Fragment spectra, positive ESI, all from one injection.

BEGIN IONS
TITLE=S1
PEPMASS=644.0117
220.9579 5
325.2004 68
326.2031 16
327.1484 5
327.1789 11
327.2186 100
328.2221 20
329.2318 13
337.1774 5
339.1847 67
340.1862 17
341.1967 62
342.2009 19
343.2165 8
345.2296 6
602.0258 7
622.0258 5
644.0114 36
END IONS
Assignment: Likely inorganic or metal-containing ion. A better scan would help confirm this. Eluted at 6 s.

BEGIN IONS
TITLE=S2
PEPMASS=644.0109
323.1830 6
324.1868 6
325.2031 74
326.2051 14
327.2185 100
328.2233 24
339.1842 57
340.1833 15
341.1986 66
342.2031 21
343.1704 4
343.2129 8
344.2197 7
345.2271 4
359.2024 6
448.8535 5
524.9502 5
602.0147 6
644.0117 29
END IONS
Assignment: Likely inorganic or metal-containing ion. A better scan would help confirm this. Eluted at 7 s.

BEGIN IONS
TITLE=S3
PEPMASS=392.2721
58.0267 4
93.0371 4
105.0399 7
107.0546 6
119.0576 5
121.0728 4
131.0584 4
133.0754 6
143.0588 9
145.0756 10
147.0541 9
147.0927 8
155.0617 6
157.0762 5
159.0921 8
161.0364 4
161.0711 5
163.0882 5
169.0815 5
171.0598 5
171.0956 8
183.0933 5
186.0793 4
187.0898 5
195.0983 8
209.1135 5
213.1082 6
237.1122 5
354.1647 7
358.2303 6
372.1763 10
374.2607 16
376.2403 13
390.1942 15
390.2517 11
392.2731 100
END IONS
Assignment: Losses from the precursor: H2O to 374.2607. Fragments with one fitting formula: 159.0921 C10H11N2+, 157.0762 C10H9N2+, 145.0756 C9H9N2+, 133.0754 C8H9N2+. Eluted at 19 s.

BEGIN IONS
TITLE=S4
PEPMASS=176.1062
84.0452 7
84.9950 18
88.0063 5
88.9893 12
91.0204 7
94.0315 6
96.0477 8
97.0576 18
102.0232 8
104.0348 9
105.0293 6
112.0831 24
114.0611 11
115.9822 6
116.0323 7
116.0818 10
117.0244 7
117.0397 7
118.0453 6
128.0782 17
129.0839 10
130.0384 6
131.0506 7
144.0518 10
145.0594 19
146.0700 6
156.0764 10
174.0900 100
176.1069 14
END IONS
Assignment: Unknown. Eluted at 19 s.

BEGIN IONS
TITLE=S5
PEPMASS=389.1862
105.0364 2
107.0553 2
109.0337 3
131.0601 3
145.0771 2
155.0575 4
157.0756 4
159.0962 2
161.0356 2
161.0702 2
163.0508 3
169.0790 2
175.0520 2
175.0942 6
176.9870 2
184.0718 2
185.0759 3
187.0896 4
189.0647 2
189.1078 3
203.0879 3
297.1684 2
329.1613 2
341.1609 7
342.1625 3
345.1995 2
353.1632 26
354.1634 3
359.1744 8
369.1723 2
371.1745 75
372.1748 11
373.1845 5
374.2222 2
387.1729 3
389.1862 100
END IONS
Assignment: Losses from the precursor: H2O to 371.1745, CH2O to 359.1744, 2 H2O to 353.1632. Fragments with one fitting formula: 157.0756 C10H9N2+. Eluted at 21 s.

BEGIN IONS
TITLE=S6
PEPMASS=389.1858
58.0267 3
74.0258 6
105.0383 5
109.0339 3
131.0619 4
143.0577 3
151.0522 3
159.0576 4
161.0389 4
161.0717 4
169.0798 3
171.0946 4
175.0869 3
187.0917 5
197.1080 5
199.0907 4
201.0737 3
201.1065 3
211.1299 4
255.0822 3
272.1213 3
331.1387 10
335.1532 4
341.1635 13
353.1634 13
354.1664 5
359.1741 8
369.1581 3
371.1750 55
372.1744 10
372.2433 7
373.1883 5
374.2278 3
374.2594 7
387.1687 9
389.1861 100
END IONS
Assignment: Losses from the precursor: H2O to 371.1750, CH2O to 359.1741, 2 H2O to 353.1634. Eluted at 22 s.

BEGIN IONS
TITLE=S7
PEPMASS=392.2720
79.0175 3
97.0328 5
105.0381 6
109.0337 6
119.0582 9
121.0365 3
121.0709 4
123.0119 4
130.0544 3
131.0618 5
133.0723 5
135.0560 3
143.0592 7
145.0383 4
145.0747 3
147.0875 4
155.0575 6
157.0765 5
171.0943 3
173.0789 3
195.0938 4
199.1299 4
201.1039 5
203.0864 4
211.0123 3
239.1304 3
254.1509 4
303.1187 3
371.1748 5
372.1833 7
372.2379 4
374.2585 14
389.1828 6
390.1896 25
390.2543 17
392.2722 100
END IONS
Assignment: Fragments with one fitting formula: 157.0765 C10H9N2+, 79.0175 C5H3O+. Eluted at 25 s.

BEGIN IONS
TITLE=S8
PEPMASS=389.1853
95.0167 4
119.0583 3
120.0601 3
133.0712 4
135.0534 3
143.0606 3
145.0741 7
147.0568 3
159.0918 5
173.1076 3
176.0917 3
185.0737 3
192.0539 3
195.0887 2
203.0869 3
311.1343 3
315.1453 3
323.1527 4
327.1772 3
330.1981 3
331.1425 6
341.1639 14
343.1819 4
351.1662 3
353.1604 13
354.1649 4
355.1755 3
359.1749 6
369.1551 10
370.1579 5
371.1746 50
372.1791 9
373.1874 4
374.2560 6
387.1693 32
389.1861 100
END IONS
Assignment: Losses from the precursor: H2O to 371.1746, CH2O to 359.1749. Fragments with one fitting formula: 173.1076 C11H13N2+, 159.0918 C10H11N2+, 143.0606 C9H7N2+. Eluted at 26 s.

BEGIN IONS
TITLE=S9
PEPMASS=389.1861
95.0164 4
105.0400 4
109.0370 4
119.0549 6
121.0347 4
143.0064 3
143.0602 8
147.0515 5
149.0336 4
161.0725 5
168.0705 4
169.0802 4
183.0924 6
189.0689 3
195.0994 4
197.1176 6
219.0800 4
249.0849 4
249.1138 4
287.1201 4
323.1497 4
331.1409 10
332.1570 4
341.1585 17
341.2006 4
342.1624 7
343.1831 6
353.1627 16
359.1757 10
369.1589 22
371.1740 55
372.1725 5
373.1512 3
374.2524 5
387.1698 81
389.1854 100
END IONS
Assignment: Losses from the precursor: H2O to 371.1740, CH2O to 359.1757. Formula candidates: C24H25N2O3+ (52% of fragment height). If right, neutral C24H24N2O3, [M+H]+. Assuming C24H25N2O3+: main product ions: 371.1740 C24H23N2O2+, 359.1757 C23H23N2O2+, 219.0800 C16H11O+, 197.1176 C11H17O3+, 189.0689 C15H9+, 183.0924 C12H11N2+, 149.0336 C7H5N2O2+, 143.0602 C9H7N2+. Eluted at 27 s.

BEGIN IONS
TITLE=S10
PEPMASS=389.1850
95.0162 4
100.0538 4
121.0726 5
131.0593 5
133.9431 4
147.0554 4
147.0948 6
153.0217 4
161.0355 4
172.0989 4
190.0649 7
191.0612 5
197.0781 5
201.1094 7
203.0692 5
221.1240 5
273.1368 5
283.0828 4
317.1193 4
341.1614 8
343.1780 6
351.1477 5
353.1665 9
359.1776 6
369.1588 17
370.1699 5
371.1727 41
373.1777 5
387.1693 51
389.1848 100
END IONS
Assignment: Losses from the precursor: H2O to 371.1727, CH2O2 to 343.1780. Eluted at 29 s.

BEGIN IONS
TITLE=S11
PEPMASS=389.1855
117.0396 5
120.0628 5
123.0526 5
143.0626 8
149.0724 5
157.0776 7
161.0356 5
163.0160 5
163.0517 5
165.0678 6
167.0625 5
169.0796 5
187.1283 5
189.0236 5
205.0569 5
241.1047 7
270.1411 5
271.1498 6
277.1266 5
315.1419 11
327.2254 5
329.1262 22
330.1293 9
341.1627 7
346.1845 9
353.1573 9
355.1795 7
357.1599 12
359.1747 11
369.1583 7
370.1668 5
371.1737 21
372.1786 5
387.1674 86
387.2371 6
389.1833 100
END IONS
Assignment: Losses from the precursor: H2O to 371.1737, CH2O to 359.1747. Eluted at 33 s.

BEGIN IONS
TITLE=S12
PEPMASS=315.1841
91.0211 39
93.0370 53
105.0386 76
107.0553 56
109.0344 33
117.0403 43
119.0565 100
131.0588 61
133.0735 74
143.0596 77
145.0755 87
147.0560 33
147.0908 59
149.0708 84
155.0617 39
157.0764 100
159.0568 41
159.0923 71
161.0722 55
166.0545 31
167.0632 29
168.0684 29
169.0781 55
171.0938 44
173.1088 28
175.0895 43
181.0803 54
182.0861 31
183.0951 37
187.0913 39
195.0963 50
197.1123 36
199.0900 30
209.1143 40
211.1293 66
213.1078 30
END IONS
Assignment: Fragments with one fitting formula: 159.0923 C10H11N2+, 157.0764 C10H9N2+, 145.0755 C9H9N2+. Eluted at 36 s.

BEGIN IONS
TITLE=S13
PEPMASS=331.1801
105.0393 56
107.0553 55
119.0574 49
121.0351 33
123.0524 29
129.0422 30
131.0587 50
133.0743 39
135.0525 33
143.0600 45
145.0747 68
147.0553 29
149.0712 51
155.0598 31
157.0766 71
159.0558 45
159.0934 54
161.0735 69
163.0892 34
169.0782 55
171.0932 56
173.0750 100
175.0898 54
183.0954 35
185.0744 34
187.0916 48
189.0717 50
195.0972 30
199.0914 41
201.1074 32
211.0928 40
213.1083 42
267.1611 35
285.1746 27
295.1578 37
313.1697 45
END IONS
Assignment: Losses from the precursor: H2O to 313.1697, 2 H2O to 295.1578, CH2O2 to 285.1746. Fragments with one fitting formula: 157.0766 C10H9N2+, 143.0600 C9H7N2+. Eluted at 36 s.

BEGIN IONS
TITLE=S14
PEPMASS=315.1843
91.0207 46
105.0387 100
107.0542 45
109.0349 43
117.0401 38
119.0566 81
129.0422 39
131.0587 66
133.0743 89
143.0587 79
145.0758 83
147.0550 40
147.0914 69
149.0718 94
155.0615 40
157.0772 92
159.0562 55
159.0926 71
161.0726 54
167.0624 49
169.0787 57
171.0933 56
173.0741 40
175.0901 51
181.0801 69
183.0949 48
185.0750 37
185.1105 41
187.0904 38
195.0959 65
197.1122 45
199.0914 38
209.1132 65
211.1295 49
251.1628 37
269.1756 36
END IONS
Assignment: Fragments with one fitting formula: 147.0914 C9H11N2+, 145.0758 C9H9N2+. Eluted at 38 s.

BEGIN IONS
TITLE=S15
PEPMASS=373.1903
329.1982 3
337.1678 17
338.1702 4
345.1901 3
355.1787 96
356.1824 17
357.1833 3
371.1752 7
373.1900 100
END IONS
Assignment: Losses from the precursor: H2O to 355.1787, 2 H2O to 337.1678. Eluted at 39 s.

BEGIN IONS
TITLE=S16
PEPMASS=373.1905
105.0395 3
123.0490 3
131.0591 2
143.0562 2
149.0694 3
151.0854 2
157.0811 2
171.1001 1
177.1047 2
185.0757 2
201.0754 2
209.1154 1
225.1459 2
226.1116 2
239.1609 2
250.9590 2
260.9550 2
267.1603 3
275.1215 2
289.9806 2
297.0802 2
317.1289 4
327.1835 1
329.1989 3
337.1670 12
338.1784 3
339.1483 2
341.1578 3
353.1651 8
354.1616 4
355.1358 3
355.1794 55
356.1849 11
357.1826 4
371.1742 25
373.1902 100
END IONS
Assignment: Losses from the precursor: H2O to 355.1794. Formula candidates: C24H25N2O2+ (44% of fragment height). Eluted at 42 s.

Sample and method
Source: Sarcophyton glaucum
MS platform: maXis
Study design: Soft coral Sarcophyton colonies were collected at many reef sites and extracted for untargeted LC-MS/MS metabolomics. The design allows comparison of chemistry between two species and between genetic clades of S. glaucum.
Material: soft coral tissue, dried
Genotype: clade F
Extract: dichloromethane-methanol (1:1)
Method: C18 reverse phase, ESI positive, maXis
Latitude and longitude as deposited: 7.54 N, 134.47 E
Data set: Sarcophyton coral samples from Palau
Tags: coral
Accession: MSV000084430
